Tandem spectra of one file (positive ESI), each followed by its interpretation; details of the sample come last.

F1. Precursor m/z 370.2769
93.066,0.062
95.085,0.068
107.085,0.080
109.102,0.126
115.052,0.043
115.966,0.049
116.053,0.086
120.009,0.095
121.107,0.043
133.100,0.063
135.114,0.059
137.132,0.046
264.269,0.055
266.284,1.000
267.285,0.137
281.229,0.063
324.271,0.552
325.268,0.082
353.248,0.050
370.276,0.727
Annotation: Likely formula C21H39NO2S ([M+H]+, ion C21H40NO2S+). Class: Carboxylic acids and derivatives. Estimated probability 0.81. It comes off at 448 s.
Fragment ions: 370.276 = precursor; 324.271 = C20H38NS+; 281.229 = C18H33S+; 266.284 = C18H36N+; 264.269 = C18H34N+; 137.132 = C10H17+; 133.100 = C10H13+; 116.053 = C5H10NS+; 109.102 = C8H13+; 107.085 = C8H11+; 95.085 = C7H11+
Candidates for C21H39NO2S [M+H]+, with the chance of each: 0.20 CCCCCCCCC=CCCCCCCCC1NC(C(=O)O)CS1 (in silico); 0.03 CCCCCC=CCC=CCCCCCCCCNC(CS)C(=O)O; 0.77 something else

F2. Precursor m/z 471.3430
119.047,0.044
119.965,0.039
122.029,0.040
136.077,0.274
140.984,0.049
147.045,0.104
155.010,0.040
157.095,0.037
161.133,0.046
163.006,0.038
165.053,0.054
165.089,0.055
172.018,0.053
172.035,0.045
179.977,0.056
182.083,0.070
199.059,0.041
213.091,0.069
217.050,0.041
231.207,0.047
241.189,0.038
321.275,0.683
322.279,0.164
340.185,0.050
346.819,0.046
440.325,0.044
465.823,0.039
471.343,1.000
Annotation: Low-mass fragments fit 161.133 C12H17+. Formula: undetermined. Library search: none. It comes off at 458 s.

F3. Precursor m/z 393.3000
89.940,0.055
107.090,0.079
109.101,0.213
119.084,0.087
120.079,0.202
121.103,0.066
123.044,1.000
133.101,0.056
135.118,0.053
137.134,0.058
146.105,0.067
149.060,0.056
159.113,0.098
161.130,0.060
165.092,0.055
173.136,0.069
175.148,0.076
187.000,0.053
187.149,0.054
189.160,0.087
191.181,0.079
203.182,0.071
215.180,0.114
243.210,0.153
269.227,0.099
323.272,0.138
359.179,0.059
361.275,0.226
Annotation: Low-mass fragments fit 159.113 C7H15N2O2+, 133.101 C10H13+, 123.044 C7H7O2+, 109.101 C8H13+. Formula: undetermined. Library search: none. It comes off at 473 s.

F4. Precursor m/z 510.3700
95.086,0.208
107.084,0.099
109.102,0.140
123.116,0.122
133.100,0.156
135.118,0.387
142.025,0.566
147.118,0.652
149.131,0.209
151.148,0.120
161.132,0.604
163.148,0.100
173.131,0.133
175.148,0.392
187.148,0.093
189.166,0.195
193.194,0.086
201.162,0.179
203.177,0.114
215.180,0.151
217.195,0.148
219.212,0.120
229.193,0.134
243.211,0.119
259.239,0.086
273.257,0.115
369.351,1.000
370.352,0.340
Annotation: Tentatively CC(C)CCCC(C)C1CCC2C3CC=C4CC(OP(=O)(O)OCCN)CCC4(C)C3CCC12C (C29H52NO4P, [M+H]+). Class: Steroids and steroid derivatives. Estimated probability 0.56. It comes off at 475 s.
Fragment ions: 369.351 = C27H45+; 273.257 = C20H33+; 243.211 = C18H27+; 217.195 = C16H25+; 193.194 = C14H25+; 187.148 = C14H19+; 175.148 = C13H19+; 173.131 = C13H17+; 163.148 = C12H19+; 161.132 = C12H17+; 151.148 = C11H19+; 133.100 = C10H13+; 123.116 = C9H15+; 109.102 = C8H13+; 95.086 = C7H11+
Candidates for C29H52NO4P [M+H]+, with the chance of each: 0.56 CC(C)CCCC(C)C1CCC2C3CC=C4CC(OP(=O)(O)OCCN)CCC4(C)C3CCC12C; 0.04 CC(C)CCCC(C)C1CCC2C3CC=C4CC(NCCOP(=O)(O)O)CCC4(C)C3CCC12C (in silico); 0.40 something else

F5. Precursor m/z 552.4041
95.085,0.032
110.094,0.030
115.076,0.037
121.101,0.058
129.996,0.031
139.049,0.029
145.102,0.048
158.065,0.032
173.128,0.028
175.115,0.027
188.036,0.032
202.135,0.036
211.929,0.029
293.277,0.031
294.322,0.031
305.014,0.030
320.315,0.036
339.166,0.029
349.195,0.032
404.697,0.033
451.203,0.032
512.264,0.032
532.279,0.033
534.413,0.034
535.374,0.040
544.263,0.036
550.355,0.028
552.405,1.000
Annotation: Best ion formula, uncertain: C35H54NO4+. It comes off at 482 s.

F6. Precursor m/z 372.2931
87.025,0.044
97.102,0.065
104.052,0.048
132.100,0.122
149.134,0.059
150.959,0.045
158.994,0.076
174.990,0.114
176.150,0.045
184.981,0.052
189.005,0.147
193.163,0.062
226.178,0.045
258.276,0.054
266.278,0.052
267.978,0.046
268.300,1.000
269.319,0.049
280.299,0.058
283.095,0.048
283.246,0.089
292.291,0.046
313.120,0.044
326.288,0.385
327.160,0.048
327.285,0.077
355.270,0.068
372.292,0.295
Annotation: Best ion formula, uncertain: C21H42NO2S+. Estimated probability 0.80. It comes off at 491 s.
Fragment ions: 372.292 = precursor; 326.288 = C20H40NS+; 283.246 = C18H35S+; 280.299 = C19H38N+; 269.319 = C19H41+; 268.300 = C18H38N+; 104.052 = C4H10NS+; 87.025 = C4H7S+
Candidates for C21H41NO2S [M+H]+, with the chance of each: 0.16 2-(octadec-9-enylamino)-3-sulfanylpropanoic acid, CCCCCCCCC=CCCCCCCCCNC(CS)C(=O)O; 0.84 something else

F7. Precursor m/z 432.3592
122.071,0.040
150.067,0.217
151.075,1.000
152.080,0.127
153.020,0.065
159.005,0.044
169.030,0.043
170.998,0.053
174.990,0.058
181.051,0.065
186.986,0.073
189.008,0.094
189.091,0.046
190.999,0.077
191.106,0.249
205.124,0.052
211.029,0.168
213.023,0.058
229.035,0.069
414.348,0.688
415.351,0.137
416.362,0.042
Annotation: Losses from the precursor: H2O to 414.348. Formula candidates: C24H51NO3P+ 0.47; C26H46N3O2+ 0.20. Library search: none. It comes off at 510 s.

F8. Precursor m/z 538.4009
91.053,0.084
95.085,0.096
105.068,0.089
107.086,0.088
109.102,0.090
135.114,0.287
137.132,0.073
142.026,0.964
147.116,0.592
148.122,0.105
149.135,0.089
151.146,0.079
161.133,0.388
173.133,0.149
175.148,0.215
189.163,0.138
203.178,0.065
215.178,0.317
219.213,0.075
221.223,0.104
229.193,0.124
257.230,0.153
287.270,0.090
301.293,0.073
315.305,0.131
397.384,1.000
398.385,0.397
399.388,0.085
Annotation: Tentatively CCC(CCC(C)C1CCC2C3CC=C4CC(OP(=O)(O)OCCN)CCC4(C)C3CCC12C)C(C)C or a related isomer (C31H56NO4P, [M+H]+). Class: Steroids and steroid derivatives. Estimated probability 0.61. It comes off at 517 s.
Fragment ions: 397.384 = C29H49+; 315.305 = C23H39+; 203.178 = C15H23+; 189.163 = C14H21+; 175.148 = C13H19+; 161.133 = C12H17+; 147.116 = C11H15+; 142.026 = C2H9NO4P+; 137.132 = C10H17+; 109.102 = C8H13+; 95.085 = C7H11+
Candidates, with the chance of each: 0.22 CCC(CCC(C)C1CCC2C3CC=C4CC(OP(=O)(O)OCCN)CCC4(C)C3CCC12C)C(C)C as [M+H]+; 0.18 C=COP(=O)(OCC)OC1CCC2(C)C(=CCC3C2CCC2(C)C(C(C)CCCC(C)C)CCC32)C1 as [M+NH4]+; 0.60 something else

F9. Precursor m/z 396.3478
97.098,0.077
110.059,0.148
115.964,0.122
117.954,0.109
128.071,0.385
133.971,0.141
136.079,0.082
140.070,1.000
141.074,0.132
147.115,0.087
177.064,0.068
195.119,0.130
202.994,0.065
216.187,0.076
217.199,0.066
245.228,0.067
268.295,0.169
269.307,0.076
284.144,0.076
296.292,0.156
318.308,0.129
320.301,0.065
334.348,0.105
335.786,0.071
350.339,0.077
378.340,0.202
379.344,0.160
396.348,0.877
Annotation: Best ion formula, uncertain: C24H46NO3+. It comes off at 541 s.

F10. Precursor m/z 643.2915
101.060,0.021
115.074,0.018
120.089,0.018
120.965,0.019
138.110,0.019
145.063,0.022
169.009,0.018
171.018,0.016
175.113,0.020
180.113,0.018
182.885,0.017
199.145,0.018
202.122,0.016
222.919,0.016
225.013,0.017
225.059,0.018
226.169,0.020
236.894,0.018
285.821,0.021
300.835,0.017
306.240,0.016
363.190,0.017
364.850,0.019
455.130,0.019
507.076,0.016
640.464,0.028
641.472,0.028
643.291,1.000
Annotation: Best ion formula, uncertain: C33H50NaO7P2+. Another ion of the same compound would help confirm this. It comes off at 545 s.

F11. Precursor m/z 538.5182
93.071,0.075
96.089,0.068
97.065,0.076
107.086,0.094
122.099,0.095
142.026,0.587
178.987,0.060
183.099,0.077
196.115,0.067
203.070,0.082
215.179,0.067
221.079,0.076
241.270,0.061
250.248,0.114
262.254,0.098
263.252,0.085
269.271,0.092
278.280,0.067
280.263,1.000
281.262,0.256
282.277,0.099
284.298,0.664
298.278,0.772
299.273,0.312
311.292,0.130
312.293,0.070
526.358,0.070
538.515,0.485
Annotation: The ion is C34H68NO3+. A better scan would help confirm this. Some main peaks are unassigned, so the spectrum may be mixed. It comes off at 549 s.

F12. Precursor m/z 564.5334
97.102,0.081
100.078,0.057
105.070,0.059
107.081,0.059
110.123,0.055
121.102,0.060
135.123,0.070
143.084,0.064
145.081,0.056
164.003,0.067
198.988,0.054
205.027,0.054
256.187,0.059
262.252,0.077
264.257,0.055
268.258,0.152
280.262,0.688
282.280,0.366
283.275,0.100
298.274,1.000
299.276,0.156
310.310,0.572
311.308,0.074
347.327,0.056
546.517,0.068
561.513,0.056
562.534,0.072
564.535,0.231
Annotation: Best ion formula, uncertain: C36H70NO3+. Estimated probability 0.88. It comes off at 554 s.
Fragment ions: 564.535 = precursor; 310.310 = C20H40NO+; 298.274 = C18H36NO2+; 280.262 = C18H34NO+; 262.252 = C18H32N+; 105.070 = C8H9+; 97.102 = C7H13+

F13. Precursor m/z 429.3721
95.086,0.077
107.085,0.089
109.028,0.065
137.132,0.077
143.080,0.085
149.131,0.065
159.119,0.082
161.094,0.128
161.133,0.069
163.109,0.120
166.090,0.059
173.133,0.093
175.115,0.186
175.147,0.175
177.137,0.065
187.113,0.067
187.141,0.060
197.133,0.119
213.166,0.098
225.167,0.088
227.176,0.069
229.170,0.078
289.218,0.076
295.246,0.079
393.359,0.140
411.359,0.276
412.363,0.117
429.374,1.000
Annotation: Best ion formula, uncertain: C29H49O2+. It comes off at 556 s.

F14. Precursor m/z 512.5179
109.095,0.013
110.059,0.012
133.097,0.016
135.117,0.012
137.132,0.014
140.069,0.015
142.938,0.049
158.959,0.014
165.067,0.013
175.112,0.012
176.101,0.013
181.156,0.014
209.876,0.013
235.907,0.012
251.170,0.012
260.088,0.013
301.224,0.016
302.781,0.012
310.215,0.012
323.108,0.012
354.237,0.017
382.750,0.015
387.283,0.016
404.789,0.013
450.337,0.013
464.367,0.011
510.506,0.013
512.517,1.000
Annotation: Low-mass fragments fit 137.132 C10H17+, 135.117 C10H15+, 133.097 C5H13N2O2+. Formula: undetermined. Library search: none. It comes off at 570 s.

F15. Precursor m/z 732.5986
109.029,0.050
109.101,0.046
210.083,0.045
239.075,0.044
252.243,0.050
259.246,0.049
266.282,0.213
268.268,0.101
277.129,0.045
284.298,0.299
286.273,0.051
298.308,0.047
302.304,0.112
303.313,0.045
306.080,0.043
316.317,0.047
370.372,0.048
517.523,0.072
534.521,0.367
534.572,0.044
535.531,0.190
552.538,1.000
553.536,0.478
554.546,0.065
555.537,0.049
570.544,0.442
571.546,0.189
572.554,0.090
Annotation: The ion is C41H82NO9+. It comes off at 574 s.

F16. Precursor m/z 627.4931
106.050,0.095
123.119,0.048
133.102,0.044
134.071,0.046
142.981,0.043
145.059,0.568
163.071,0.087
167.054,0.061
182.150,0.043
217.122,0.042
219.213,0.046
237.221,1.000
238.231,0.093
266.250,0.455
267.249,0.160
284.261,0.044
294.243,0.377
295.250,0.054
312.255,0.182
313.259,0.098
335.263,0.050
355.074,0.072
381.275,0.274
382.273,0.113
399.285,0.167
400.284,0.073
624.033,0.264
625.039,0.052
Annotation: Likely formula C35H66N2O7 ([M+H]+, ion C35H67N2O7+). Class: Carboxylic acids and derivatives. A better scan would help confirm this. Estimated probability 0.92. It comes off at 580 s.
Fragment ions: 399.285 = C21H39N2O5+; 381.275 = C21H37N2O4+; 312.255 = C21H32N2+•; 294.243 = C18H32NO2+; 237.221 = C16H29O+; 217.122 = C14H17O2+; 167.054 = C5H11O6+; 163.071 = C5H11N2O4+; 106.050 = C3H8NO3+
Candidates for C35H66N2O7 [M+H]+, with the chance of each: 0.09 NAGlySer 14:0/16:0, CCCCCCCCCCCCCC(=O)OC(CCCCCCCC)CCCCCCC(=O)NCC(=O)NC(CO)C(=O)O; 0.04 CC(C)CCCCCCCCCCC(=O)OC(CCCCCCCCCCC(C)C)CC(=O)NCC(=O)NC(CO)C(=O)O (in silico); 0.04 CCCCCCCCCCCCCCC(=O)OC(CCCCCCC)CCCCCCC(=O)NCC(=O)NC(CO)C(=O)O; 0.04 CCCCCCCCCCCCCC(=O)OC(CCCCCCCCCCCCC)CC(=O)NCC(=O)NC(CO)C(=O)O (in silico); 0.79 something else

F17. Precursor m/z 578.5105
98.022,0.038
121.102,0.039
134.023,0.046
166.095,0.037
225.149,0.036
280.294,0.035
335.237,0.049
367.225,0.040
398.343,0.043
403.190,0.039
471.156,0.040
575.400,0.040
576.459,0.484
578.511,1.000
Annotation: The ion is C34H69NNaO4+. Another ion of the same compound would help confirm this. It comes off at 605 s.

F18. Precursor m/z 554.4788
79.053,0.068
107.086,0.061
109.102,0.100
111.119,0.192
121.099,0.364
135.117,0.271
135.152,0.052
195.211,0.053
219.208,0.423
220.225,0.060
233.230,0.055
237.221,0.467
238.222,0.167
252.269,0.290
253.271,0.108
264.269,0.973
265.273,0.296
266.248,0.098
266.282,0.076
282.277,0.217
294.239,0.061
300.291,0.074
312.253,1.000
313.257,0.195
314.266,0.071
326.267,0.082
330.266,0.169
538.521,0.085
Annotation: Best ion formula, uncertain: C33H64NO5+. A better scan would help confirm this. Estimated probability 0.77. It comes off at 609 s.
Fragment ions: 326.267 = C19H36NO3+; 312.253 = C18H34NO3+; 266.248 = C17H32NO+; 264.269 = C18H34N+; 237.221 = C16H29O+; 195.211 = C14H27+; 135.117 = C10H15+; 107.086 = C8H11+; 79.053 = C6H7+

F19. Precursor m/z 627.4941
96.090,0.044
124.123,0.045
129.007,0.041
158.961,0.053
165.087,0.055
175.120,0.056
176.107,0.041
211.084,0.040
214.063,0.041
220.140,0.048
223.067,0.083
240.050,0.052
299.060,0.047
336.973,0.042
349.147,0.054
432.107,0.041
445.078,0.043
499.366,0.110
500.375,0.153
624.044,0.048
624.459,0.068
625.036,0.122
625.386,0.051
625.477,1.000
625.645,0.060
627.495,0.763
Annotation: Formula candidates: C35H67N2O7+ 0.09. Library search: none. It comes off at 626 s.

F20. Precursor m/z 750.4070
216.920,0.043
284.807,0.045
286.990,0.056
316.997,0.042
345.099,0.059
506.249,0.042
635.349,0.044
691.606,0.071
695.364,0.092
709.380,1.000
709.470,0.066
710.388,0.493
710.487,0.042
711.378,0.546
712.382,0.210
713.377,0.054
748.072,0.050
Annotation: Formula candidates: C39H60NO13+ 0.10. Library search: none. It comes off at 700 s.

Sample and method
Organism or sample type: Mus musculus
Acquired on: impact
Material: caecum tissue
Extract: methanol-water (1:1)
Health: healthy
Method: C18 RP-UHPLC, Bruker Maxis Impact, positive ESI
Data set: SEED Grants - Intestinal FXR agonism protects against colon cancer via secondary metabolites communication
Tags: SEED Grants, Mouse, GNPS, Metabolomics
